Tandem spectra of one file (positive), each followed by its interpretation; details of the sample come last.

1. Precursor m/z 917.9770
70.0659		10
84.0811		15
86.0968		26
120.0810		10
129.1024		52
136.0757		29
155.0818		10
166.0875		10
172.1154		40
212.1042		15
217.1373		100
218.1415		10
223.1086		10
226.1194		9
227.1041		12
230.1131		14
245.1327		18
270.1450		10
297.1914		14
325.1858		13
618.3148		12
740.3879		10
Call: Fragments with one fitting formula: 120.0810 C8H10N+, 86.0968 C5H12N+, 84.0811 C5H10N+, 70.0659 C4H8N+. Often a marker: 86.0968 (leucine or isoleucine immonium); isomers are possible. Elutes at 252 s.

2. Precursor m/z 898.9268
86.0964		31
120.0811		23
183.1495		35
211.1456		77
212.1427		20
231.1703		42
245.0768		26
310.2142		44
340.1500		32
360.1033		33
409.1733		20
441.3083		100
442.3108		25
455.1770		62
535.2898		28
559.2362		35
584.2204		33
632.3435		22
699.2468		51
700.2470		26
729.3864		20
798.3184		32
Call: Fragments with one fitting formula: 120.0811 C8H10N+, 86.0964 C5H12N+. Often a marker: 120.0811 (phenylalanine immonium), 86.0964 (leucine or isoleucine immonium); isomers are possible. Elutes at 263 s.

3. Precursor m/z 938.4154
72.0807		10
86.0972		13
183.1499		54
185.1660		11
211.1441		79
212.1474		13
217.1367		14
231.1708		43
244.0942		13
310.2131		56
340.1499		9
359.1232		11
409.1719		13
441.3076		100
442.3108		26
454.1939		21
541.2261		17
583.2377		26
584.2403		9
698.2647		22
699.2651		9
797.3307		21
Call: Fragments with one fitting formula: 86.0972 C5H12N+, 72.0807 C4H10N+. Elutes at 255 s.

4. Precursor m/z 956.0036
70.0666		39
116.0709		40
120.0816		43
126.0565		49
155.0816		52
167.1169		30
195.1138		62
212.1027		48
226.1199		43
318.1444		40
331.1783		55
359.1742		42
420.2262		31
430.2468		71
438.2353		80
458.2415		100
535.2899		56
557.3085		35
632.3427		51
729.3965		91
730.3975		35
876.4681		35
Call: Fragments with one fitting formula: 120.0816 C8H10N+, 116.0709 C5H10NO2+. Often a marker: 120.0816 (phenylalanine immonium); isomers are possible. Elutes at 262 s.

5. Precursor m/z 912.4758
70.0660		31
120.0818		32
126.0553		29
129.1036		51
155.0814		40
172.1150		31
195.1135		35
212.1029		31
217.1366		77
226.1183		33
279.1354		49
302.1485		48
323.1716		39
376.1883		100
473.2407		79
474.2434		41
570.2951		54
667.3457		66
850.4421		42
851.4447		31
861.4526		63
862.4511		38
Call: Fragments with one fitting formula: 129.1036 C6H13N2O+, 120.0818 C8H10N+, 70.0660 C4H8N+. Often a marker: 120.0818 (phenylalanine immonium), 70.0660 (proline immonium); isomers are possible. Elutes at 271 s.

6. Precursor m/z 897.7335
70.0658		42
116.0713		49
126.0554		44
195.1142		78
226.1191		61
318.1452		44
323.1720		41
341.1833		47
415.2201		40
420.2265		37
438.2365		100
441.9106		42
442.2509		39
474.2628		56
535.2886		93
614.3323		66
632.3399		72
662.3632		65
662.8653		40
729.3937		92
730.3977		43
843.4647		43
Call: Fragments with one fitting formula: 116.0713 C5H10NO2+, 70.0658 C4H8N+. Often a marker: 70.0658 (proline immonium); isomers are possible. Elutes at 255 s.

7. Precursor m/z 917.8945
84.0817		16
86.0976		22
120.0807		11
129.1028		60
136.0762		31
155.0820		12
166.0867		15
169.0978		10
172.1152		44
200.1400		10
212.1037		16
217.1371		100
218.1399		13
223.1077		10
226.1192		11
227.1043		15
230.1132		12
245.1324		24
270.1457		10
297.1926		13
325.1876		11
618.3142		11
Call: Fragments with one fitting formula: 120.0807 C8H10N+, 86.0976 C5H12N+, 84.0817 C5H10N+. Often a marker: 86.0976 (leucine or isoleucine immonium), 84.0817 (lysine or pipecolate immonium); isomers are possible. Elutes at 254 s.

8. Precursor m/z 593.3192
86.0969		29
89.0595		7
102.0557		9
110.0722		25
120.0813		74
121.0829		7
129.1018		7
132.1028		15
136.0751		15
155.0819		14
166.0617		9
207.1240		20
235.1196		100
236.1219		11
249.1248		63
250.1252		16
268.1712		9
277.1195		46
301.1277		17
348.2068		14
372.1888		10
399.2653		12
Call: Fragments with one fitting formula: 132.1028 C6H14NO2+, 120.0813 C8H10N+, 102.0557 C4H8NO2+, 89.0595 C4H9O2+, 86.0969 C5H12N+. Often a marker: 120.0813 (phenylalanine immonium), 86.0969 (leucine or isoleucine immonium); isomers are possible. Elutes at 257 s.

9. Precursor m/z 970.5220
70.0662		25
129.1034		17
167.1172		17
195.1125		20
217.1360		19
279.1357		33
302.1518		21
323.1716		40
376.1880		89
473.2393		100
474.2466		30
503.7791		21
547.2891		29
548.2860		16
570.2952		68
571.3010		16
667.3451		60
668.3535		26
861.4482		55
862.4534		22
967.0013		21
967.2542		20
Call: Fragments with one fitting formula: 129.1034 C6H13N2O+, 70.0662 C4H8N+. Often a marker: 70.0662 (proline immonium); isomers are possible. Elutes at 262 s.

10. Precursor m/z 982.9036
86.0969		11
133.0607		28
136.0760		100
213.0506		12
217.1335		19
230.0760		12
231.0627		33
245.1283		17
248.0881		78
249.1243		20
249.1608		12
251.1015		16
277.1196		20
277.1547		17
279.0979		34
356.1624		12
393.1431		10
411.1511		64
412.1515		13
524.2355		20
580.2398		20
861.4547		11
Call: Fragments with one fitting formula: 86.0969 C5H12N+. Elutes at 252 s.

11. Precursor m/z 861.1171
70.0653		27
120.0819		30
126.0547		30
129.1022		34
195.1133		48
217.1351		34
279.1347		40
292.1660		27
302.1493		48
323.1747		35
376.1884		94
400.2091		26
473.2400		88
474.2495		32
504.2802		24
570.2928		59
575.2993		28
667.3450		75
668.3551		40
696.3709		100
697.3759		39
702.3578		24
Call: Fragments with one fitting formula: 120.0819 C8H10N+, 70.0653 C4H8N+. Often a marker: 120.0819 (phenylalanine immonium), 70.0653 (proline immonium); isomers are possible. Elutes at 270 s.

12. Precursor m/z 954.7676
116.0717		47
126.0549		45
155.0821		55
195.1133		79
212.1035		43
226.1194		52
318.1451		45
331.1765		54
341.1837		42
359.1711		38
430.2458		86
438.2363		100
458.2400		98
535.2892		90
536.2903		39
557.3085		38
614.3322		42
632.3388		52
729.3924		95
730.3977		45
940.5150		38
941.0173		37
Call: Fragments with one fitting formula: 116.0717 C5H10NO2+. Elutes at 260 s.

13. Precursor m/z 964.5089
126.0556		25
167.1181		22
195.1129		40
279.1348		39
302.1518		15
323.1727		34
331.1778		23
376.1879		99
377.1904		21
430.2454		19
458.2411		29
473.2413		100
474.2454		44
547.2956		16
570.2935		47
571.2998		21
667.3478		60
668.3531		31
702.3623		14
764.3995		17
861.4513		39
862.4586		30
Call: Unassigned. Elutes at 261 s.

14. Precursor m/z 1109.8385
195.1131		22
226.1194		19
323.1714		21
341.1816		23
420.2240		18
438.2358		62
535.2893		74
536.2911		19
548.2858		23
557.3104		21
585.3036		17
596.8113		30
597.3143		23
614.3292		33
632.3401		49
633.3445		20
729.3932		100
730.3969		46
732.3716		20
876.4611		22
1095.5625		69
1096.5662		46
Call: No confident match or formula. Elutes at 267 s.

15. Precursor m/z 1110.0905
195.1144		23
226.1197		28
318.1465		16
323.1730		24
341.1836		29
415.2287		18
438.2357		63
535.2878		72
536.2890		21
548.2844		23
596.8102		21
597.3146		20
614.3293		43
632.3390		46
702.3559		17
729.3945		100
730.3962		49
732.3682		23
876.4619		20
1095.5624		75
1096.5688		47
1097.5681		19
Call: Not annotated. Elutes at 269 s.

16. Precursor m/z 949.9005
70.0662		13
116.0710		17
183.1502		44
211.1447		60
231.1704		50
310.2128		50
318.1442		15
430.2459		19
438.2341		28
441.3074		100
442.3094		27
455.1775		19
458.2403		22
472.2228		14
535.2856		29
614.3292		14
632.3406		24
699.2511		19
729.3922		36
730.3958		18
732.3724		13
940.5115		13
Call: Fragments with one fitting formula: 116.0710 C5H10NO2+, 70.0662 C4H8N+. Elutes at 257 s.

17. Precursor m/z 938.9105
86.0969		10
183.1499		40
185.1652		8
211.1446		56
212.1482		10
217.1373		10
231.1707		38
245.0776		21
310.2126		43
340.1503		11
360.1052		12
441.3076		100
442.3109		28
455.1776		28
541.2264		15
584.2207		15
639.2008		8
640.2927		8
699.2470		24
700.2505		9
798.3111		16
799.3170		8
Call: Fragments with one fitting formula: 86.0969 C5H12N+. Elutes at 256 s.

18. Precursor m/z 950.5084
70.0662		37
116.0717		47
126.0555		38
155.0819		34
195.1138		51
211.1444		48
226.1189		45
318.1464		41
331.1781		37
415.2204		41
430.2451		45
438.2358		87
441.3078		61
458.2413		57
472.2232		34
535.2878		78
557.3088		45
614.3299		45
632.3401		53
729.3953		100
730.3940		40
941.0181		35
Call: Fragments with one fitting formula: 116.0717 C5H10NO2+, 70.0662 C4H8N+. Often a marker: 70.0662 (proline immonium); isomers are possible. Elutes at 258 s.

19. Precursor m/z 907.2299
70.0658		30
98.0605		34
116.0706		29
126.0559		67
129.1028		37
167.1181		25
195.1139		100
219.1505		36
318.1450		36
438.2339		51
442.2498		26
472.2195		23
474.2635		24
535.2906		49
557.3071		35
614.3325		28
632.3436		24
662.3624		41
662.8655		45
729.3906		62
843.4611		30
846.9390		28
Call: Fragments with one fitting formula: 126.0559 C6H8NO2+, 116.0706 C5H10NO2+, 70.0658 C4H8N+. Often a marker: 70.0658 (proline immonium); isomers are possible. Elutes at 257 s.

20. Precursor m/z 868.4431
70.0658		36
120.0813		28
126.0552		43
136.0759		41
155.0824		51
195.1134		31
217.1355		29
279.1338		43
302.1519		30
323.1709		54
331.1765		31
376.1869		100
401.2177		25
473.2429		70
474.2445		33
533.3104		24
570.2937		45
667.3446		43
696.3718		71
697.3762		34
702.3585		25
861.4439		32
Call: Fragments with one fitting formula: 120.0813 C8H10N+, 70.0658 C4H8N+. Often a marker: 120.0813 (phenylalanine immonium), 70.0658 (proline immonium); isomers are possible. Elutes at 272 s.

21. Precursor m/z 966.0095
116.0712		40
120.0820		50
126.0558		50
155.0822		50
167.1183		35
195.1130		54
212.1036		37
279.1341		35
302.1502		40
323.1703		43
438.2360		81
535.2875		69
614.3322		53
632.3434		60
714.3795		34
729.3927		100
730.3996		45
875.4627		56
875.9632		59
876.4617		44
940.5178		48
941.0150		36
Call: Fragments with one fitting formula: 126.0558 C6H8NO2+, 120.0820 C8H10N+, 116.0712 C5H10NO2+. Often a marker: 120.0820 (phenylalanine immonium); isomers are possible. Elutes at 270 s.

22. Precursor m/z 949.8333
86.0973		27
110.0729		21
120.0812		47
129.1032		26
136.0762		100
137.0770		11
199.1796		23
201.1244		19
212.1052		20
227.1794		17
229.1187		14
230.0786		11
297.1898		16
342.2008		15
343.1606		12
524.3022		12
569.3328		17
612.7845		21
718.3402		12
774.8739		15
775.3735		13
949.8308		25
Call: Fragments with one fitting formula: 129.1032 C6H13N2O+, 120.0812 C8H10N+, 86.0973 C5H12N+. Often a marker: 120.0812 (phenylalanine immonium), 86.0973 (leucine or isoleucine immonium); isomers are possible. Elutes at 282 s.

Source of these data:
Source: Homo sapiens
Mass spectrometer: maXis
Study design: Saliva from ten healthy volunteers was collected at nine time points over a day, with some time points taken before and after tooth brushing. The study profiles saliva metabolite variation over time and with brushing.
This injection: time: time point 3; extract: methanol; material: saliva
Study: SEED - Saliva Metabolomics
Repository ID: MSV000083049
